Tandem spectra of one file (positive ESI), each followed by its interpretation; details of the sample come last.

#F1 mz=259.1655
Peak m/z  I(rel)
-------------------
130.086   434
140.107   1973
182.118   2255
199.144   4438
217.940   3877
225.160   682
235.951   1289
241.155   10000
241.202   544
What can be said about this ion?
C12H23N2O4+; most likely C12H22N2O4 as [M+H]+. No structure assigned. It comes off at 1522 s.
Peak assignments: 130.086 C6H12NO2+ | 140.107 C8H14NO+ | 182.118 C10H16NO2+ (loss of C2H7NO2) | 199.144 C10H19N2O2+ (loss of C2H4O2) | 241.155 C12H21N2O3+ (loss of H2O)

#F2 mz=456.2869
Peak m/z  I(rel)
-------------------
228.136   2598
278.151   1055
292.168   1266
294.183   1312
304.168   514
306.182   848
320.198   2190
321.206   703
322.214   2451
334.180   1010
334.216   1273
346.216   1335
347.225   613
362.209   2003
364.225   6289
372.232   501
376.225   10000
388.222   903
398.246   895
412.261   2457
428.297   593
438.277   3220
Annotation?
C29H39NNaO2+; most likely C29H39NO2 as [M+Na]+. No structure assigned. This ion alone may not settle the call. It comes off at 1760 s.
Peak assignments: 306.182 C19H25NNaO+ | 334.216 C23H28NO+ | 388.222 C24H31NNaO2+ (loss of C5H8) | 438.277 C29H37NNaO+ (loss of H2O)

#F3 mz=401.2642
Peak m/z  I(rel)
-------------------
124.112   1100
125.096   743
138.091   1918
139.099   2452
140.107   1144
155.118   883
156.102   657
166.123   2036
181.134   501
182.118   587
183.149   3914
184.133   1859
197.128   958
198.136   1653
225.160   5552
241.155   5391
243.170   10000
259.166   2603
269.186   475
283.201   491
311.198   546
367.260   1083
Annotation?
C20H37N2O6+; most likely C20H36N2O6 as [M+H]+. No structure assigned. It comes off at 1507 s.
Peak assignments: 124.112 C8H14N+ | 125.096 C8H13O+ | 138.091 C8H12NO+ | 140.107 C8H14NO+ | 155.118 C8H15N2O+ | 156.102 C8H14NO2+ | 166.123 C10H16NO+ | 181.134 C10H17N2O+ | 182.118 C10H16NO2+ | 183.149 C10H19N2O+ | 184.133 C10H18NO2+ | 197.128 C10H17N2O2+ | 225.160 C12H21N2O2+ | 241.155 C12H21N2O3+ | 243.170 C12H23N2O3+ | 259.166 C12H23N2O4+ | 269.186 C14H25N2O3+ | 283.201 C15H27N2O3+ | 311.198 C16H27N2O4+ (loss of C4H10O2)

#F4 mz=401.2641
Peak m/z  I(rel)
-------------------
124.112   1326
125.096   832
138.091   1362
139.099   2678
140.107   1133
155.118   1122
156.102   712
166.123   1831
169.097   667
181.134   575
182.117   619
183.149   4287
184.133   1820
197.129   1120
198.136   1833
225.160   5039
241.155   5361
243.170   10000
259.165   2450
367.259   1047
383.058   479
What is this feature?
C20H37N2O6+; most likely C20H36N2O6 as [M+H]+. No structure assigned. It comes off at 1645 s.
Peak assignments: 124.112 C8H14N+ | 125.096 C8H13O+ | 138.091 C8H12NO+ | 140.107 C8H14NO+ | 155.118 C8H15N2O+ | 156.102 C8H14NO2+ | 166.123 C10H16NO+ | 169.097 C8H13N2O2+ | 181.134 C10H17N2O+ | 182.117 C10H16NO2+ | 183.149 C10H19N2O+ | 184.133 C10H18NO2+ | 197.129 C10H17N2O2+ | 225.160 C12H21N2O2+ | 241.155 C12H21N2O3+ | 243.170 C12H23N2O3+ | 259.165 C12H23N2O4+

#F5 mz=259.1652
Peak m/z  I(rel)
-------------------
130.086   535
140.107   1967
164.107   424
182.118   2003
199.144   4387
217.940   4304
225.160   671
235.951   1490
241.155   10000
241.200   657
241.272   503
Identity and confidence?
C12H23N2O4+; most likely C12H22N2O4 as [M+H]+. No structure assigned. It comes off at 1837 s.
Peak assignments: 130.086 C6H12NO2+ | 140.107 C8H14NO+ | 164.107 C10H14NO+ (loss of C2H9NO3) | 182.118 C10H16NO2+ (loss of C2H7NO2) | 199.144 C10H19N2O2+ (loss of C2H4O2) | 241.155 C12H21N2O3+ (loss of H2O)

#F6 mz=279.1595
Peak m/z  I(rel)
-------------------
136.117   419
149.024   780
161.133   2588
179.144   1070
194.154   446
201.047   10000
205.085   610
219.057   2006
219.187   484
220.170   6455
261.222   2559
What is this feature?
Best ion formula, uncertain: C16H23O4+. Some main peaks are unassigned, so the spectrum may be mixed. It comes off at 1884 s.

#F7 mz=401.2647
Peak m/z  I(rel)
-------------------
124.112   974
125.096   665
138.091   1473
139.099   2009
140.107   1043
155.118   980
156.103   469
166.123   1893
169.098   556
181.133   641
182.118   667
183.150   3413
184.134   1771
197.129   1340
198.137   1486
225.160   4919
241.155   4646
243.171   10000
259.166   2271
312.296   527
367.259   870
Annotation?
C20H37N2O6+; most likely C20H36N2O6 as [M+H]+. No structure assigned. It comes off at 1988 s.
Peak assignments: 124.112 C8H14N+ | 125.096 C8H13O+ | 138.091 C8H12NO+ | 140.107 C8H14NO+ | 155.118 C8H15N2O+ | 156.103 C8H14NO2+ | 166.123 C10H16NO+ | 169.098 C8H13N2O2+ | 181.133 C10H17N2O+ | 182.118 C10H16NO2+ | 183.150 C10H19N2O+ | 184.134 C10H18NO2+ | 197.129 C10H17N2O2+ | 225.160 C12H21N2O2+ | 241.155 C12H21N2O3+ | 243.171 C12H23N2O3+ | 259.166 C12H23N2O4+

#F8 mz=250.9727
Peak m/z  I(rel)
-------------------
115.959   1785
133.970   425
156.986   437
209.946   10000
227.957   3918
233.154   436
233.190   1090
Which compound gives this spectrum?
Reads as inorganic or metal-containing ion. It comes off at 1529 s.

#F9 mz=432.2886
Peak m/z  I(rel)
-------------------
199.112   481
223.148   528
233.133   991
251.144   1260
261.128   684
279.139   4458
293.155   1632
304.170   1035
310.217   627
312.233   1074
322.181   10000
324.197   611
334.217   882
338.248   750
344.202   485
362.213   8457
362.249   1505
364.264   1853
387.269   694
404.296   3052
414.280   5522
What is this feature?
C29H38NO2+; most likely C29H37NO2 as [M+H]+. No structure assigned. It comes off at 1743 s.
Peak assignments: 199.112 C14H15O+ | 223.148 C17H19+ | 233.133 C18H17+ | 251.144 C18H19O+ | 261.128 C19H17O+ | 279.139 C19H19O2+ | 293.155 C20H21O2+ | 304.170 C21H22NO+ | 310.217 C21H28NO+ | 312.233 C21H30NO+ | 322.181 C21H24NO2+ | 324.197 C21H26NO2+ | 334.217 C23H28NO+ (loss of C6H10O) | 338.248 C23H32NO+ (loss of C6H6O) | 344.202 C24H26NO+ (loss of C5H12O) | 362.213 C24H28NO2+ (loss of C5H10) | 362.249 C25H32NO+ (loss of C4H6O) | 364.264 C25H34NO+ (loss of C4H4O) | 387.269 C28H35O+ (loss of CH3NO) | 404.296 C28H38NO+ (loss of CO) | 414.280 C29H36NO+ (loss of H2O)

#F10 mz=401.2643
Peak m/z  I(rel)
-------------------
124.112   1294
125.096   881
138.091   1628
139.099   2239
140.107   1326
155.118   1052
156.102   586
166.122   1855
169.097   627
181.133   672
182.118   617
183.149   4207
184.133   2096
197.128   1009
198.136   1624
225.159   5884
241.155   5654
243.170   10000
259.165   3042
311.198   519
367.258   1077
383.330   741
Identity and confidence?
C20H37N2O6+; most likely C20H36N2O6 as [M+H]+. No structure assigned. It comes off at 1952 s.
Peak assignments: 124.112 C8H14N+ | 125.096 C8H13O+ | 138.091 C8H12NO+ | 140.107 C8H14NO+ | 155.118 C8H15N2O+ | 156.102 C8H14NO2+ | 166.122 C10H16NO+ | 169.097 C8H13N2O2+ | 181.133 C10H17N2O+ | 182.118 C10H16NO2+ | 183.149 C10H19N2O+ | 184.133 C10H18NO2+ | 197.128 C10H17N2O2+ | 225.159 C12H21N2O2+ | 241.155 C12H21N2O3+ | 243.170 C12H23N2O3+ | 259.165 C12H23N2O4+ | 311.198 C16H27N2O4+ (loss of C4H10O2)

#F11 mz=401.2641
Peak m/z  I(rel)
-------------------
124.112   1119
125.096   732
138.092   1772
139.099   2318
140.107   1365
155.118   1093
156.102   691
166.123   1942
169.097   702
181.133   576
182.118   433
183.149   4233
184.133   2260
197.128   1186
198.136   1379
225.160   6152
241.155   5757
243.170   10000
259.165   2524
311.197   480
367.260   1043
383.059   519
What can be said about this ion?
C20H37N2O6+; most likely C20H36N2O6 as [M+H]+. No structure assigned. It comes off at 1566 s.
Peak assignments: 124.112 C8H14N+ | 125.096 C8H13O+ | 138.092 C8H12NO+ | 140.107 C8H14NO+ | 155.118 C8H15N2O+ | 156.102 C8H14NO2+ | 166.123 C10H16NO+ | 169.097 C8H13N2O2+ | 181.133 C10H17N2O+ | 182.118 C10H16NO2+ | 183.149 C10H19N2O+ | 184.133 C10H18NO2+ | 197.128 C10H17N2O2+ | 225.160 C12H21N2O2+ | 241.155 C12H21N2O3+ | 243.170 C12H23N2O3+ | 259.165 C12H23N2O4+ | 311.197 C16H27N2O4+ (loss of C4H10O2)

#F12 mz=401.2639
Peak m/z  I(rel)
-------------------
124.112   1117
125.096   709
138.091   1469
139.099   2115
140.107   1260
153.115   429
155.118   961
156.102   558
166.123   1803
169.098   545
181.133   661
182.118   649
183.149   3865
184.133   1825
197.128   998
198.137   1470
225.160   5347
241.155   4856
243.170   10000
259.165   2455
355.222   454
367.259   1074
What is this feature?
C20H37N2O6+; most likely C20H36N2O6 as [M+H]+. No structure assigned. It comes off at 1891 s.
Peak assignments: 124.112 C8H14N+ | 125.096 C8H13O+ | 138.091 C8H12NO+ | 140.107 C8H14NO+ | 155.118 C8H15N2O+ | 156.102 C8H14NO2+ | 166.123 C10H16NO+ | 169.098 C8H13N2O2+ | 181.133 C10H17N2O+ | 182.118 C10H16NO2+ | 183.149 C10H19N2O+ | 184.133 C10H18NO2+ | 197.128 C10H17N2O2+ | 225.160 C12H21N2O2+ | 241.155 C12H21N2O3+ | 243.170 C12H23N2O3+ | 259.165 C12H23N2O4+ | 355.222 C18H31N2O5+ (loss of C2H6O)

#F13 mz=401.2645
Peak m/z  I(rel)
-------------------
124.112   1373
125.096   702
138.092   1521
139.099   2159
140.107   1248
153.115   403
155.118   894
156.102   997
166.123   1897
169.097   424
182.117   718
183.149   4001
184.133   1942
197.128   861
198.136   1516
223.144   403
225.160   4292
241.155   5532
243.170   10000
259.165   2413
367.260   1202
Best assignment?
C20H37N2O6+; most likely C20H36N2O6 as [M+H]+. No structure assigned. It comes off at 1471 s.
Peak assignments: 124.112 C8H14N+ | 125.096 C8H13O+ | 138.092 C8H12NO+ | 140.107 C8H14NO+ | 155.118 C8H15N2O+ | 156.102 C8H14NO2+ | 166.123 C10H16NO+ | 169.097 C8H13N2O2+ | 182.117 C10H16NO2+ | 183.149 C10H19N2O+ | 184.133 C10H18NO2+ | 197.128 C10H17N2O2+ | 223.144 C12H19N2O2+ | 225.160 C12H21N2O2+ | 241.155 C12H21N2O3+ | 243.170 C12H23N2O3+ | 259.165 C12H23N2O4+

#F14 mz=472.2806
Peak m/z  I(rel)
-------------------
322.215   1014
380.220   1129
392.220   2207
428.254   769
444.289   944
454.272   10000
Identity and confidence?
C29H39NNaO3+; most likely C29H39NO3 as [M+Na]+. No structure assigned. This ion alone may not settle the call. It comes off at 1593 s.
Peak assignments: 444.289 C28H39NNaO2+ (loss of CO) | 454.272 C29H37NNaO2+ (loss of H2O)

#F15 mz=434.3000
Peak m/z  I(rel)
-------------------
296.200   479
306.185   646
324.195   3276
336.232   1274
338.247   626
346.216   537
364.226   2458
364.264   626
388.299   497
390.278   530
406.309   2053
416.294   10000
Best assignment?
Formula candidates: C22H45NO5P+ (85% of fragment height). It comes off at 1752 s.

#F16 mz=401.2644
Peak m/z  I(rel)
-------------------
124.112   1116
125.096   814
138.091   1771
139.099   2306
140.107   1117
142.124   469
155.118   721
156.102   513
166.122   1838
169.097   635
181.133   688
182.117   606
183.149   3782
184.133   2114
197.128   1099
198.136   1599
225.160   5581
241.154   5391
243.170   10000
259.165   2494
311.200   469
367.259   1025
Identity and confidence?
C20H37N2O6+; most likely C20H36N2O6 as [M+H]+. No structure assigned. It comes off at 1720 s.
Peak assignments: 124.112 C8H14N+ | 125.096 C8H13O+ | 138.091 C8H12NO+ | 140.107 C8H14NO+ | 155.118 C8H15N2O+ | 156.102 C8H14NO2+ | 166.122 C10H16NO+ | 169.097 C8H13N2O2+ | 181.133 C10H17N2O+ | 182.117 C10H16NO2+ | 183.149 C10H19N2O+ | 184.133 C10H18NO2+ | 197.128 C10H17N2O2+ | 225.160 C12H21N2O2+ | 241.154 C12H21N2O3+ | 243.170 C12H23N2O3+ | 259.165 C12H23N2O4+

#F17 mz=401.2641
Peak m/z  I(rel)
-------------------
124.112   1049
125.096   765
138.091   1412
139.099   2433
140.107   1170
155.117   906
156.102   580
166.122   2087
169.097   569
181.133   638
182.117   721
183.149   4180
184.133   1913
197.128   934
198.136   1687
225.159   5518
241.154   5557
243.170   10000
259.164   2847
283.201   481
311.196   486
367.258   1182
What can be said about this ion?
C20H37N2O6+; most likely C20H36N2O6 as [M+H]+. No structure assigned. It comes off at 1925 s.
Peak assignments: 124.112 C8H14N+ | 125.096 C8H13O+ | 138.091 C8H12NO+ | 140.107 C8H14NO+ | 155.117 C8H15N2O+ | 156.102 C8H14NO2+ | 166.122 C10H16NO+ | 169.097 C8H13N2O2+ | 181.133 C10H17N2O+ | 182.117 C10H16NO2+ | 183.149 C10H19N2O+ | 184.133 C10H18NO2+ | 197.128 C10H17N2O2+ | 225.159 C12H21N2O2+ | 241.154 C12H21N2O3+ | 243.170 C12H23N2O3+ | 259.164 C12H23N2O4+ | 283.201 C15H27N2O3+ | 311.196 C16H27N2O4+ (loss of C4H10O2)

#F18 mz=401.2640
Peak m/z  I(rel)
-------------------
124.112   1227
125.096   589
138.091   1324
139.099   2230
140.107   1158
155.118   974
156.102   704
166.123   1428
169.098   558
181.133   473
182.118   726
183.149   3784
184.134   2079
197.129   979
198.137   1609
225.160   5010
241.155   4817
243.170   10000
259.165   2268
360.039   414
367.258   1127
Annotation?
C20H37N2O6+; most likely C20H36N2O6 as [M+H]+. No structure assigned. It comes off at 1842 s.
Peak assignments: 124.112 C8H14N+ | 125.096 C8H13O+ | 138.091 C8H12NO+ | 140.107 C8H14NO+ | 155.118 C8H15N2O+ | 156.102 C8H14NO2+ | 166.123 C10H16NO+ | 169.098 C8H13N2O2+ | 181.133 C10H17N2O+ | 182.118 C10H16NO2+ | 183.149 C10H19N2O+ | 184.134 C10H18NO2+ | 197.129 C10H17N2O2+ | 225.160 C12H21N2O2+ | 241.155 C12H21N2O3+ | 243.170 C12H23N2O3+ | 259.165 C12H23N2O4+

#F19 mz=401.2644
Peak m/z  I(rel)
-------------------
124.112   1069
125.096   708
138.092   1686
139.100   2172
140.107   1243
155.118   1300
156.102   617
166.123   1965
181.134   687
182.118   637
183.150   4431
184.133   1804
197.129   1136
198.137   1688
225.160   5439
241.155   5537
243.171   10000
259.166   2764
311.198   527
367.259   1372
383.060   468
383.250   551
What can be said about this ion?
C20H37N2O6+; most likely C20H36N2O6 as [M+H]+. No structure assigned. It comes off at 1532 s.
Peak assignments: 124.112 C8H14N+ | 125.096 C8H13O+ | 138.092 C8H12NO+ | 140.107 C8H14NO+ | 155.118 C8H15N2O+ | 156.102 C8H14NO2+ | 166.123 C10H16NO+ | 181.134 C10H17N2O+ | 182.118 C10H16NO2+ | 183.150 C10H19N2O+ | 184.133 C10H18NO2+ | 197.129 C10H17N2O2+ | 225.160 C12H21N2O2+ | 241.155 C12H21N2O3+ | 243.171 C12H23N2O3+ | 259.166 C12H23N2O4+ | 311.198 C16H27N2O4+ (loss of C4H10O2) | 383.250 C20H35N2O5+ (loss of H2O)

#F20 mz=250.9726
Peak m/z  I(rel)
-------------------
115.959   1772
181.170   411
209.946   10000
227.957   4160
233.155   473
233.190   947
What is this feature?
Reads as inorganic or metal-containing ion. It comes off at 1470 s.

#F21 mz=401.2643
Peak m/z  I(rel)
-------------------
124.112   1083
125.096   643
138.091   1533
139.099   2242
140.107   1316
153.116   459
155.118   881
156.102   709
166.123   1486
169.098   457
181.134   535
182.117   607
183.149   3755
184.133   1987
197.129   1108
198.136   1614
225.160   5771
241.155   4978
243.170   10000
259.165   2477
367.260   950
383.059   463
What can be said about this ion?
C20H37N2O6+; most likely C20H36N2O6 as [M+H]+. No structure assigned. It comes off at 1700 s.
Peak assignments: 124.112 C8H14N+ | 125.096 C8H13O+ | 138.091 C8H12NO+ | 140.107 C8H14NO+ | 155.118 C8H15N2O+ | 156.102 C8H14NO2+ | 166.123 C10H16NO+ | 181.134 C10H17N2O+ | 182.117 C10H16NO2+ | 183.149 C10H19N2O+ | 184.133 C10H18NO2+ | 197.129 C10H17N2O2+ | 225.160 C12H21N2O2+ | 241.155 C12H21N2O3+ | 243.170 C12H23N2O3+ | 259.165 C12H23N2O4+

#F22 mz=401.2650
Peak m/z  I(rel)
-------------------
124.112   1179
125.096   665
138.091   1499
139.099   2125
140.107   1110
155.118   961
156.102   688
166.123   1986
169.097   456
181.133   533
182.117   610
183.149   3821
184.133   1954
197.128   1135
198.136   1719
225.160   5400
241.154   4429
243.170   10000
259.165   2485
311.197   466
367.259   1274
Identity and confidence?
C20H37N2O6+; most likely C20H36N2O6 as [M+H]+. No structure assigned. It comes off at 2022 s.
Peak assignments: 124.112 C8H14N+ | 125.096 C8H13O+ | 138.091 C8H12NO+ | 140.107 C8H14NO+ | 155.118 C8H15N2O+ | 156.102 C8H14NO2+ | 166.123 C10H16NO+ | 169.097 C8H13N2O2+ | 181.133 C10H17N2O+ | 182.117 C10H16NO2+ | 183.149 C10H19N2O+ | 184.133 C10H18NO2+ | 197.128 C10H17N2O2+ | 225.160 C12H21N2O2+ | 241.154 C12H21N2O3+ | 243.170 C12H23N2O3+ | 259.165 C12H23N2O4+ | 311.197 C16H27N2O4+ (loss of C4H10O2)

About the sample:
Sample origin: Actinomycetes
Sample metadata: extract: ethyl acetate
Dataset: T ISH SEVEN STRAIN MODELLING
